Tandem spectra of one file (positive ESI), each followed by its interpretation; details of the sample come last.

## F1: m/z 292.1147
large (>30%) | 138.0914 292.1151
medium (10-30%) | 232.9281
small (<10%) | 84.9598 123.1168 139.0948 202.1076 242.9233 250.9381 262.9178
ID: Tentative composition C13H19NNaO5+. Another ion of the same compound would help confirm this. (p = 0.59). Retention time: 3.2 min.

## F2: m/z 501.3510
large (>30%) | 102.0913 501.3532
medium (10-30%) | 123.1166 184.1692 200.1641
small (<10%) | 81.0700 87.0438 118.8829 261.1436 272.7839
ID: By mass alone: 123.1166 C9H15+, 102.0913 C5H12NO+. Formula candidates: C26H49N2O7+ (89% of fragment height). Retention time: 3.3 min.

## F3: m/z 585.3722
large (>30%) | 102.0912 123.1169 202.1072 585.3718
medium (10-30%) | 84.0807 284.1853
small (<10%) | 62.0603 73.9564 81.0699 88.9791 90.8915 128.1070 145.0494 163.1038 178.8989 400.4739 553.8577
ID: Fragments: 284.1853 C15H26NO4+, 202.1072 C9H16NO4+, 128.1070 C7H14NO+, 123.1169 C9H15+, 102.0912 C5H12NO+, 84.0807 C5H10N+. Tentative composition C30H53N2O9+. (p = 0.69). Retention time: 3.4 min.
Structure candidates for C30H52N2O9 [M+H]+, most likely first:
  CC1(C)CC(OC(=O)CCC(=O)OC2CC(C)(C)N(CCOC(=O)CCC(=O)O)C(C)(C)C2)CC(C)(C)N1CCO (in silico): 0.10
  not listed: 0.90

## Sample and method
MS platform: Q Exactive
Study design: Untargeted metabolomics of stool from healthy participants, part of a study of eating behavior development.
Run type: blank
Method: C18 RP-UHPLC, Q Exactive, positive mode
Data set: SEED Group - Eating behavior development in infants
